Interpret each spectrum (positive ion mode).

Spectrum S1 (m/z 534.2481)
above 25% of base peak: 148.0023	208.0631 [C7H14NO4S+]	335.2344	409.2332 [C24H34NaO4+]	411.2492	460.2488 [C24H39NNaO4S+]	478.2584
5-25%: 126.0203 [C2H8NO3S+]	199.1455	211.1461	227.1416	253.1582	317.2247	336.2407	353.2441	393.2385 [C24H34NaO3+]	410.2372	412.2515	461.2549	479.2617	500.2438	518.2513
Interpretation: Ion C26H41NNaO7S+, likely [M+Na]+ of C26H41NO7S; structure open. Likely class: Steroids and steroid derivatives. Elutes at 236 s.
Candidates for C26H41NO7S [M+Na]+, with the chance of each: 0.14 CC(CCC(=O)NCCS(=O)(=O)O)C1CCC2C3C(O)CC4CC(=O)CCC4(C)C3CC(=O)C12C (in silico) | 0.86 something else

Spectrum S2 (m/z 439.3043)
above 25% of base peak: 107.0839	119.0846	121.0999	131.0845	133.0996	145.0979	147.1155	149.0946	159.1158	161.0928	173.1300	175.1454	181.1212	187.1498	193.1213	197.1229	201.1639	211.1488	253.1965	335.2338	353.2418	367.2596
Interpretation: No confident formula. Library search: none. Elutes at 283 s.

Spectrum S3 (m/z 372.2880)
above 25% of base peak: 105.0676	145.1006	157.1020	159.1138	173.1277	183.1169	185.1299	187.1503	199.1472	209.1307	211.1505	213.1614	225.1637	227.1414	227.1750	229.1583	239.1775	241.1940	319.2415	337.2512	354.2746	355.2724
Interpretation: Tentatively CC(CCC(N)=O)C1CCC2C3C(O)CC4CC(O)CCC4(C)C3CC(O)C12C or a related isomer (C24H41NO4, [M+H-2H2O]+). Elutes at 273 s.

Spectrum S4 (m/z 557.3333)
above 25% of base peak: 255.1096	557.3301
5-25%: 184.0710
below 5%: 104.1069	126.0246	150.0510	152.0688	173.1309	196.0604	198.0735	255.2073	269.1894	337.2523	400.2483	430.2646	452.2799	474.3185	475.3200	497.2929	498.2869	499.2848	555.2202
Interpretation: Ion formula probably C29H50NO7S+. What was isolated is the M+1 isotope of that ion. Elutes at 272 s.

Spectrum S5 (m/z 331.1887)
above 25% of base peak: 203.1059 [C13H15O2+]
5-25%: 145.0635 [C10H9O+]	159.0796 [C11H11O+]	161.0958 [C11H13O+]	171.0809 [C12H11O+]	185.1245	204.1082	205.1235 [C13H17O2+]	209.1328 [C16H17+]	215.1086	227.1459	267.1742 [C19H23O+]	287.1925	313.1710	331.1888 [C20H27O4+ (precursor)]
below 5%: 109.0979	185.0983	188.0848	215.0838 [C17H11+]	229.1167	269.1869	285.1777
Interpretation: Tentatively 15-Hydroxy-7-oxodehydroabietic acid, CC(C)(O)c1ccc2c(c1)C(=O)CC1C(C)(C(=O)O)CCCC21C (C20H26O4, [M+H]+). Likely class: Prenol lipids. Elutes at 278 s.
Candidates for C20H26O4 [M+H]+, with the chance of each: 0.58 15-Hydroxy-7-oxodehydroabietic acid, CC(C)(O)c1ccc2c(c1)C(=O)CC1C(C)(C(=O)O)CCCC21C | 0.42 something else

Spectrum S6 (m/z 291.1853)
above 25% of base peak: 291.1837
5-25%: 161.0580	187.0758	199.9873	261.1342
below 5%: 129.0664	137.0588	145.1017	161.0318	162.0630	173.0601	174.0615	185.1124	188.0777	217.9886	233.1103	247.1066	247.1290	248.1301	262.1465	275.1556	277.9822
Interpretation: Ion formula probably C20H23N2+. A better scan would help confirm this. Elutes at 263 s.

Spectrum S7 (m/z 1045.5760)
above 25% of base peak: 478.2546	496.2715	514.2858	536.2676
5-25%: 255.2054 [C14H27N2O2+]	335.2271	411.2096	411.2557	460.2515	461.2549	479.2782	494.2473	497.2759	498.2657	512.2701	513.2666	515.2758	532.2881	534.2523	537.2698	552.2490	558.2420
Interpretation: Ion formula probably C52H89N2O15S2+. Another ion of the same compound would help confirm this. Elutes at 241 s.

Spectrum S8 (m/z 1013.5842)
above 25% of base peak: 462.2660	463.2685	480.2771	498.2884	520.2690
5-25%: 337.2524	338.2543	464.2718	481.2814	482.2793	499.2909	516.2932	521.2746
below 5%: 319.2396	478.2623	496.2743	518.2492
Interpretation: Ion formula probably C52H89N2O13S2+. Another ion of the same compound would help confirm this. Elutes at 261 s.

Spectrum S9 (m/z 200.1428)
above 25% of base peak: 170.0963 [C12H12N+]	171.1032	200.1423 [C14H18N+ (precursor)]
5-25%: 157.0878	172.1050	175.0645
below 5%: 104.0507	143.0750	158.0533	158.0825	159.0640	176.0598
Interpretation: Ion C14H18N+, likely [M+H]+ of C14H17N; structure open. A better scan would help confirm this. Elutes at 234 s.

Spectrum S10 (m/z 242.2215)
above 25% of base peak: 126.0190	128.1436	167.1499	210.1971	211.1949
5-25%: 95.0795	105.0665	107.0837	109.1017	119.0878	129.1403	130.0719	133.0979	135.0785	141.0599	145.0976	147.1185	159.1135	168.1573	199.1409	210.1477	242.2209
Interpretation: Ion formula probably C13H28N3O+. A better scan would help confirm this. Elutes at 262 s.

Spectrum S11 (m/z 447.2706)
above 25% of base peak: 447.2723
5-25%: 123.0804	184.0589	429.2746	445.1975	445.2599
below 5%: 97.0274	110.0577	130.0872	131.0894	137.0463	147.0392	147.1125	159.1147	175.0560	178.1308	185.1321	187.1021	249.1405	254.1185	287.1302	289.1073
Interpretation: Ion formula probably C26H39O6+. Another ion of the same compound would help confirm this. Elutes at 246 s.

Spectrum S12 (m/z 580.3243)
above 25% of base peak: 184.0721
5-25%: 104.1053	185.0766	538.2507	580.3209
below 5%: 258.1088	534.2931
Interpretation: By mass alone: 104.1053 C5H14NO+. Often a marker: 104.1053 (choline); isomers are possible. Candidate ion formulas, none certain: C29H51NNaO7S+ (77% of fragment height). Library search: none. Elutes at 284 s.

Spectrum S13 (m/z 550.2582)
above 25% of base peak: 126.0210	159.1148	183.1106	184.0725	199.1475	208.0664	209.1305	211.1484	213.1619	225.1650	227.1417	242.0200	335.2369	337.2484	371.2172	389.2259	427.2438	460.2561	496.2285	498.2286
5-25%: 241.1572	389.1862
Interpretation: Precursor loses 3 H2O to 496.2285. No confident formula. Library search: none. Elutes at 268 s.

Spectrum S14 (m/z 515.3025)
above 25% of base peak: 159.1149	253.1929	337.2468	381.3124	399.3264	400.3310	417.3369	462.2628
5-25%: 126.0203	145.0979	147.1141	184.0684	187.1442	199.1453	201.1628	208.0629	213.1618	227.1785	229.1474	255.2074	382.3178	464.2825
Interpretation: Composition C27H47O7S+; not identified further. A better scan would help confirm this. Much of the strong signal is not assigned to this ion. Elutes at 290 s.

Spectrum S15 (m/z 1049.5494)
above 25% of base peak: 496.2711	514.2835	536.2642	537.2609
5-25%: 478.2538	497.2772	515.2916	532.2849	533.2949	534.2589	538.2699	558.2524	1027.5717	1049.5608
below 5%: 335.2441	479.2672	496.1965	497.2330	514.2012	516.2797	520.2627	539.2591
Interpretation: Composition C52H86N2NaO14S2+; not identified further. Much of the strong signal is not assigned to this ion. Elutes at 241 s.

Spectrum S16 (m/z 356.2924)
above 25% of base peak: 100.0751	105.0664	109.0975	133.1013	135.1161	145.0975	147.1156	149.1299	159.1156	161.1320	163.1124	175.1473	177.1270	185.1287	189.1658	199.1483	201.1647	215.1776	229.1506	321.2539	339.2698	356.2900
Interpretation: Precursor loses H2O + NH3 to 321.2539. Candidate ion formulas, none certain: C24H38NO+ (68% of fragment height); C19H38N3O3+ (69% of fragment height). The first would be C24H37NO as [M+H]+. If C24H38NO+: fragment formulas: 339.2698 C24H35O+, 215.1776 C16H23+, 201.1647 C15H21+, 199.1483 C15H19+, 177.1270 C12H17O+, 175.1473 C13H19+, 163.1124 C11H15O+, 161.1320 C12H17+, 159.1156 C12H15+, 147.1156 C11H15+, 135.1161 C10H15+, 133.1013 C10H13+, 100.0751 C5H10NO+. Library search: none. Elutes at 304 s.

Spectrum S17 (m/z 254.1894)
above 25% of base peak: 224.1426 [C14H19NNa+]	254.1876 [C16H25NNa+ (precursor)]
5-25%: 225.1437
below 5%: 196.1152	210.1335	212.1437
Interpretation: Ion C16H25NNa+, likely [M+Na]+ of C16H25N; structure open. Another ion of the same compound would help confirm this. Elutes at 240 s.

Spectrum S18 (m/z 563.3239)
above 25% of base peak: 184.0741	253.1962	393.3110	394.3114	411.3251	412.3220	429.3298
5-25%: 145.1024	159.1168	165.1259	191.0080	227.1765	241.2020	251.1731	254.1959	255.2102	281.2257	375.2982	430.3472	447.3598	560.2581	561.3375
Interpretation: Composition C28H51O9S+; not identified further. Elutes at 270 s.

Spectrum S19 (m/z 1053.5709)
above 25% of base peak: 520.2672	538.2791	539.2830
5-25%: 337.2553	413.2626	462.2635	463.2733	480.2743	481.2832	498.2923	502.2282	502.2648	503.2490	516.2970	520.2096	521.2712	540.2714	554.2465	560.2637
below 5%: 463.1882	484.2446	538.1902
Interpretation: Composition C52H90N2NaO14S2+; not identified further. Much of the strong signal is not assigned to this ion. Elutes at 259 s.

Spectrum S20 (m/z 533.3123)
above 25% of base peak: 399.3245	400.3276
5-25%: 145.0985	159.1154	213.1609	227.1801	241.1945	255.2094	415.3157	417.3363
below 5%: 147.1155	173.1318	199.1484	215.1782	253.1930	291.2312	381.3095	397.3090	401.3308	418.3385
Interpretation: Composition C27H49O8S+; not identified further. Much of the strong signal is not assigned to this ion. Elutes at 286 s.

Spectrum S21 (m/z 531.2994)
above 25% of base peak: 145.1006 [C11H13+]	183.1168 [C14H15+]	225.1656	251.1800	253.1935 [C19H25+]	297.2183	361.2852	379.2969	397.3041	398.3135	415.3202 [C24H47O3S+]
5-25%: 109.0995 [C8H13+]	126.0214	159.1158 [C12H15+]	169.0997 [C13H13+]	171.1187 [C10H19S+]	197.1274	213.1623 [C16H21+]	279.2143	380.2979	433.3341 [C27H45O4+]	477.2645 [C27H41O5S+]
Interpretation: Composition C27H47O8S+; not identified further. Likely class: Steroids and steroid derivatives. Elutes at 270 s.

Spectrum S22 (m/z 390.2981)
above 25% of base peak: 159.1153 [C12H15+]	199.1487 [C15H19+]	213.1635 [C16H21+]	319.2398 [C24H31+]	337.2501 [C24H33O+]	355.2624 [C24H35O2+]
5-25%: 107.0863 [C8H11+]	119.0842 [C9H11+]	135.1163 [C10H15+]	147.1142	173.1290	185.1328 [C14H17+]	187.1451	189.1265 [C13H17O+]	217.1579 [C15H21O+]	223.1472	227.1428	227.1785 [C17H23+]	229.1603 [C16H21O+]	241.1605	338.2572	354.2738
Interpretation: Tentatively CC(CCC(N)=O)C1CCC2C3C(=O)CC4CC(O)CCC4(C)C3CCC12C (C24H39NO3, [M+H]+). Likely class: Steroids and steroid derivatives. Elutes at 287 s.
Candidates for C24H39NO3 [M+H]+, with the chance of each: 0.54 CC(CCC(N)=O)C1CCC2C3C(=O)CC4CC(O)CCC4(C)C3CCC12C | 0.46 something else

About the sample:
Source given for the study: animalia
Mass spectrometer: maXis
Preparation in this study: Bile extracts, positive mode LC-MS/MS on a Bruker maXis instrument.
Method: positive mode LC-MS/MS, maXis
Material: bile
Data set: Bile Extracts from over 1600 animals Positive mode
Tags: Bile Acids, Animals, Bile Salts
